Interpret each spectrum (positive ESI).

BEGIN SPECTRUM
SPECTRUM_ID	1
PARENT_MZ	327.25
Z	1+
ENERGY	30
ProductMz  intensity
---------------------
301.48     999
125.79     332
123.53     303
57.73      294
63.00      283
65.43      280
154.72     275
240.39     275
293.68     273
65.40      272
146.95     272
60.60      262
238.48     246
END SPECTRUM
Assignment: Ion formula C17H36NaO4+; adduct and structure open. Another ion of the same compound would help confirm this. tR 993 s.

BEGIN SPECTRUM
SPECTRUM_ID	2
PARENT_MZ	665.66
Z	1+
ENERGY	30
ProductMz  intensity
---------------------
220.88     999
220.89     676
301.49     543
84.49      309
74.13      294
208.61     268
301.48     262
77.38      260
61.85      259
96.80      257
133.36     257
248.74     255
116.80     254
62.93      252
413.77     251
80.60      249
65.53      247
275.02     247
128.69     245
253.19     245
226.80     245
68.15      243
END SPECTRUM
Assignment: Tentative composition C42H85N2O3+. A better scan would help confirm this. tR 995 s.

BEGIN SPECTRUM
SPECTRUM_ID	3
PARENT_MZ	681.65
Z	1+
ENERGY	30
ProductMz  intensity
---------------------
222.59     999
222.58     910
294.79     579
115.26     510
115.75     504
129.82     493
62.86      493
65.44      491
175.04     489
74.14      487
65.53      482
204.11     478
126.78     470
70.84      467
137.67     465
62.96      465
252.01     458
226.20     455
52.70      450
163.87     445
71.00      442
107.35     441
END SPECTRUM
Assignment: Ion formula C42H85N2O4+; adduct and structure open. A better scan would help confirm this. tR 1003 s.

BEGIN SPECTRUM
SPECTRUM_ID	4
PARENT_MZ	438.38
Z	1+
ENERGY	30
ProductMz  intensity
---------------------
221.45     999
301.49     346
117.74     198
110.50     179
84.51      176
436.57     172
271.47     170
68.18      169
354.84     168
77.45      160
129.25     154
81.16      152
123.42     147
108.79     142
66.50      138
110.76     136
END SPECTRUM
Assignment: Ion formula C23H52NO6+; adduct and structure open. A better scan would help confirm this. tR 990 s.

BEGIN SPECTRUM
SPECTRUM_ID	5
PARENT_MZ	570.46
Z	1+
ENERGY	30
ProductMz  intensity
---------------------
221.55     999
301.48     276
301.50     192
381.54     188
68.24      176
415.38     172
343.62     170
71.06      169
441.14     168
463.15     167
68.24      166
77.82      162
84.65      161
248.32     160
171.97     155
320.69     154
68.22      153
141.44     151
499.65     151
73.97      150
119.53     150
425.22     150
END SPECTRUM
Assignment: Ion formula C29H64NO9+; adduct and structure open. A better scan would help confirm this. tR 1001 s.

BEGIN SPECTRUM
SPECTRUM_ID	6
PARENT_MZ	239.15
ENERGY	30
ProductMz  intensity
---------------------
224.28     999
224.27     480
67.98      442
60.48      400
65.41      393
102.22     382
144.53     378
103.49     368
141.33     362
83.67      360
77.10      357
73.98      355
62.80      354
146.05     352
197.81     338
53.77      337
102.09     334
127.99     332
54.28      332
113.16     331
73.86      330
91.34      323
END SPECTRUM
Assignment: Ion formula C10H23O6+; adduct and structure open. A better scan would help confirm this. The spectrum may be mixed. tR 1003 s.

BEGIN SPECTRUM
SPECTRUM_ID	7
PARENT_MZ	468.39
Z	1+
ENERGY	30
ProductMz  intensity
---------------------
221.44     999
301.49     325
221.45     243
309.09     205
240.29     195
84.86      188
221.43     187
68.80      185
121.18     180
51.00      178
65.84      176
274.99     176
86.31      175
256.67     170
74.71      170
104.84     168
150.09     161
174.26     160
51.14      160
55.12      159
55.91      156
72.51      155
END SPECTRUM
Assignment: Ion formula C24H54NO7+; adduct and structure open. A better scan would help confirm this. tR 990 s.

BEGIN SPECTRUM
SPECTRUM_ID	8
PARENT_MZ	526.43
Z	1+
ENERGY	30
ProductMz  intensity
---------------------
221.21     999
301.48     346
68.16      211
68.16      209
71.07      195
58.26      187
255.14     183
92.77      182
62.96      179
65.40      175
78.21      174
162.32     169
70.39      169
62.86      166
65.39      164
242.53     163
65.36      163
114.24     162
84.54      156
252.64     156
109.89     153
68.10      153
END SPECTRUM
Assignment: Ion formula C27H60NO8+; adduct and structure open. A better scan would help confirm this. tR 993 s.

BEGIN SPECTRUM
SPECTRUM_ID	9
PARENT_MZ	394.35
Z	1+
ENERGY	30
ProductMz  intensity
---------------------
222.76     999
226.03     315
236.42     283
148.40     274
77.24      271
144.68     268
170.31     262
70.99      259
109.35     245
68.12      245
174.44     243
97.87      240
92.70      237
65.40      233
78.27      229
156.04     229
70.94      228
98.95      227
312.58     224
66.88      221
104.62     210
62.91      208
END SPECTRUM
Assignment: Ion formula C21H48NO5+; adduct and structure open. A better scan would help confirm this. tR 995 s.

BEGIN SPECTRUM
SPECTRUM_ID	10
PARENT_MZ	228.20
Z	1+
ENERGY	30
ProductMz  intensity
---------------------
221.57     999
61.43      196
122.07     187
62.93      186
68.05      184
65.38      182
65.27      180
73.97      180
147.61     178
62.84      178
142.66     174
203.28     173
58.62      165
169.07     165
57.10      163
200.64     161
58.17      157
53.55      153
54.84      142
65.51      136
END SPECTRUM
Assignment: Ion formula C13H26NO2+; adduct and structure open. A better scan would help confirm this. tR 991 s.

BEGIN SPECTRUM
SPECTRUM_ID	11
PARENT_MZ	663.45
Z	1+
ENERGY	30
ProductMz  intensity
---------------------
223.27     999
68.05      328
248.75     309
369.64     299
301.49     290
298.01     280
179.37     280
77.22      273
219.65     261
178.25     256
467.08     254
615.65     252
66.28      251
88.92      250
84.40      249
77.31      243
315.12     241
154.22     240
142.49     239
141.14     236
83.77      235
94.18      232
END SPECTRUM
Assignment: Ion formula C42H64O4P+; adduct and structure open. A better scan would help confirm this. tR 1008 s.

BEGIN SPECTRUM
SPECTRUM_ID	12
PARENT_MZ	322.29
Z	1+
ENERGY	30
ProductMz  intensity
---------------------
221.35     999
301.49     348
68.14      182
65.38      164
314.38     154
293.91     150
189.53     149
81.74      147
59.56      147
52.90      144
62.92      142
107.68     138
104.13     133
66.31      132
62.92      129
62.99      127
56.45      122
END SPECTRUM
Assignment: Ion formula C17H40NO4+; adduct and structure open. A better scan would help confirm this. tR 991 s.

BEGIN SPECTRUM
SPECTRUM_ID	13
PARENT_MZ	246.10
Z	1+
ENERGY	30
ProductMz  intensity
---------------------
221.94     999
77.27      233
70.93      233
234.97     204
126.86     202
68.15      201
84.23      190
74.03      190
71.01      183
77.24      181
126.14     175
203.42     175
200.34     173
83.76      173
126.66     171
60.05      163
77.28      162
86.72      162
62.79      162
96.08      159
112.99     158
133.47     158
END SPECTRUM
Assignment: Reads as calcium adduct ion (CaC9H20NO4+). A better scan would help confirm this. Estimated probability 0.84. tR 1012 s.

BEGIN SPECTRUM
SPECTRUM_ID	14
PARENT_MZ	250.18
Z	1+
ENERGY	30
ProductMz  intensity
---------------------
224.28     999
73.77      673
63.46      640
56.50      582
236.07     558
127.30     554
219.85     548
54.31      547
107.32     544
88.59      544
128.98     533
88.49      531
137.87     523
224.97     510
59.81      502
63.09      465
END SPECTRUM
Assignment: Ion formula C13H25NNaO2+; adduct and structure open. Another ion of the same compound would help confirm this. tR 991 s.

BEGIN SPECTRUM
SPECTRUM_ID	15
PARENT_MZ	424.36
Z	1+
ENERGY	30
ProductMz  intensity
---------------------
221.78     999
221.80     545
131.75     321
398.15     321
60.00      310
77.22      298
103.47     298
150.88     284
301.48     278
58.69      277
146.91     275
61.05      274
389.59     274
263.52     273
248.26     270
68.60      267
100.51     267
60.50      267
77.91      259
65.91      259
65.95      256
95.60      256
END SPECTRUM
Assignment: Ion formula C22H50NO6+; adduct and structure open. A better scan would help confirm this. tR 1004 s.

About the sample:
MS platform: Thermo Q Exactive HF-X Orbitrap
Study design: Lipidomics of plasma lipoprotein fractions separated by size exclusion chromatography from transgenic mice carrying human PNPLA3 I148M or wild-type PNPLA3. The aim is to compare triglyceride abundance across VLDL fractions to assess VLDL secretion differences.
Run type: pooled QC
Method: reversed phase C30, polarity switching
This injection: sample source: Plasma VLDL Fraction; sec fraction: QC Pool; chromatography: Reversed phase; Thermo Accucore C30 (150 x 2.1 mm, 2.6 µm)
Study: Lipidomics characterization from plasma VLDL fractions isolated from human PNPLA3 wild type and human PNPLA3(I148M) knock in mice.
